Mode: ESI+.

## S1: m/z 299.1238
(85.0284, 0.05) <C4H5O2+>, (97.0285, 0.19) <C5H5O2+>, (106.0287, 0.03), (118.0862, 0.95) <C5H12NO2+>, (123.0552, 0.98) <C6H7N2O+>, (127.0388, 0.11) <C6H7O3+>
(179.0200, 0.03), (179.0791, 0.09), (182.0811, 0.09) <C9H12NO3+>, (267.0973, 0.10) <C12H15N2O5+ (loss of CH4O)>, (299.1234, 1.00) <precursor>
What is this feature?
Best ion formula, uncertain: C13H19N2O6+. It comes off at 35 s.

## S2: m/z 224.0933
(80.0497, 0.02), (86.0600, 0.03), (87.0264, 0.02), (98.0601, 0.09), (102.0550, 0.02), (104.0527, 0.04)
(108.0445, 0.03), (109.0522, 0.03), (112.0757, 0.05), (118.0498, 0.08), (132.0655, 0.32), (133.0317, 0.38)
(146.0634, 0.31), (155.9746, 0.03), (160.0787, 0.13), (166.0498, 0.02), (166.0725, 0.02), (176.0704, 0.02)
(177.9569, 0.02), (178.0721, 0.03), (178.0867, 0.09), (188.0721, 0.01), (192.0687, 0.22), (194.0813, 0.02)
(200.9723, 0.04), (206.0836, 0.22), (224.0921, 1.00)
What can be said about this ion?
Likely formula C11H13NO4 ([M+H]+, ion C11H14NO4+). It comes off at 42 s.

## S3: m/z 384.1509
(86.0966, 0.11) <C5H12N+>, (132.1020, 0.12) <C6H14NO2+>, (174.0779, 0.07) <C8H8N5+>, (202.0723, 0.15), (203.0526, 0.03), (220.0831, 0.20)
(234.0983, 0.19), (252.1091, 1.00) <C10H14N5O3+>, (258.0421, 0.10), (384.1530, 0.30) <precursor>
What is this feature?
Likely formula C15H21N5O7 ([M+H]+, ion C15H22N5O7+). It comes off at 44 s.
Chance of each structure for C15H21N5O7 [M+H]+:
- COC(=O)CC(O)CNc1ncnc2c1ncn2C1OC(CO)C(O)C1O (in silico), p=15%
- none of these, p=85%

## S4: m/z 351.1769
(86.0965, 0.35) <C5H12N+>, (96.0444, 0.06) <C5H6NO+>, (128.1071, 0.03), (144.0652, 0.04) <C6H10NO3+>, (154.0499, 0.16) <C7H8NO3+>, (164.1069, 0.27) <C10H14NO+>
(189.1234, 0.19) <C8H17N2O3+>, (194.1174, 0.04) <C11H16NO2+>, (199.1078, 0.03), (202.0703, 0.07) <C8H12NO5+>, (212.1280, 0.08) <C11H18NO3+>, (220.0817, 0.05) <C8H14NO6+>
(230.1392, 0.17) <C11H20NO4+>, (249.1231, 0.05) <C13H17N2O3+>, (267.1337, 1.00) <C13H19N2O4+ (loss of CH8O4)>, (279.1338, 0.04), (297.1441, 0.23) <C14H21N2O5+ (loss of 3 H2O)>, (315.1546, 0.43) <C14H23N2O6+ (loss of 2 H2O)>
(333.1650, 0.20) <C14H25N2O7+ (loss of H2O)>
What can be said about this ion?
Best ion formula, uncertain: C14H27N2O8+. The call may need more than this one scan. It comes off at 83 s.

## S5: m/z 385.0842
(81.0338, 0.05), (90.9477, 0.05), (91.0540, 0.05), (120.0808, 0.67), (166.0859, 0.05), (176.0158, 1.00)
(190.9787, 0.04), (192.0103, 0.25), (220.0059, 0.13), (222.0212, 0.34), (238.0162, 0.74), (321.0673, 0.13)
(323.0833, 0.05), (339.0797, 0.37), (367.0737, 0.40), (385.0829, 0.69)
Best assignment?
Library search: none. Ranked ion formulas (unconfirmed): C19H17N2O5S+ (92% of fragment height). Losses from the precursor: H2O to 367.0737, CH2O2 to 339.0797, CH2O2 + H2O to 321.0673. Small ions: 120.0808 C8H10N+, 91.0540 C7H7+. It comes off at 85 s.

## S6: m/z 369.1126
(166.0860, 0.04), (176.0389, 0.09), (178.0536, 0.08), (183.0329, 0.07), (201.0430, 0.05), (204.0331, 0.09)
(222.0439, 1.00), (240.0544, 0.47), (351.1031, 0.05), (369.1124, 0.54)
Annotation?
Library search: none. Ranked ion formulas (unconfirmed): C16H21N2O6S+ (96% of fragment height). It comes off at 87 s.

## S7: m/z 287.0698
(98.0601, 0.16) <C5H8NO+>, (126.0370, 0.09) <C6H8NS+>, (138.0374, 0.46) <C7H8NS+>, (156.0477, 0.04), (166.9632, 0.08), (195.0579, 0.08) <C9H11N2OS+ (loss of C2H4O4)>
(229.0648, 0.17) <C9H13N2O3S+ (loss of C2H2O2)>, (241.0643, 0.44) <C10H13N2O3S+ (loss of CH2O2)>, (259.0747, 1.00) <C10H15N2O4S+ (loss of CO)>, (287.0699, 0.23) <precursor>
Identity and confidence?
Likely formula C11H14N2O5S ([M+H]+, ion C11H15N2O5S+). It comes off at 165 s.

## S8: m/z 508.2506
(82.9488, 0.05), (86.0965, 0.11) <C5H12N+>, (89.9855, 0.05), (142.8890, 0.06), (150.0914, 0.35) <C9H12NO+>, (154.0866, 0.05) <C8H12NO2+>
(164.1074, 0.25) <C10H14NO+>, (180.1023, 0.09) <C10H14NO2+>, (182.1177, 0.06) <C10H16NO2+>, (185.1648, 0.20) <C10H21N2O+>, (194.1171, 0.08) <C11H16NO2+>, (196.1319, 0.05) <C11H18NO2+>
(198.1126, 0.22) <C10H16NO3+>, (212.1288, 0.25) <C11H18NO3+>, (216.1232, 0.28) <C10H18NO4+>, (230.1388, 0.35) <C11H20NO4+>, (250.0161, 0.05), (263.1759, 0.85) <C15H23N2O2+>
(275.1750, 0.21) <C16H23N2O2+>, (291.1696, 0.24), (293.1853, 0.28) <C16H25N2O3+>, (303.1683, 0.08), (311.1201, 0.07), (311.1957, 0.36) <C16H27N2O4+>
(321.1802, 0.12), (424.2084, 1.00) <C20H30N3O7+ (loss of CH8O4)>, (436.2073, 0.22) <C21H30N3O7+ (loss of H8O4)>, (454.2183, 0.30) <C21H32N3O8+ (loss of 3 H2O)>
Which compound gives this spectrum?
Likely formula C21H37N3O11 ([M+H]+, ion C21H38N3O11+). It comes off at 224 s.

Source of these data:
Instrument: Q-Exactive
Preparation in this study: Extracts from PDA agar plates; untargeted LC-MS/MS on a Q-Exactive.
Run type: medium control
Medium: PDA agar
Study: Fusarium - Serratia Interaction
Repository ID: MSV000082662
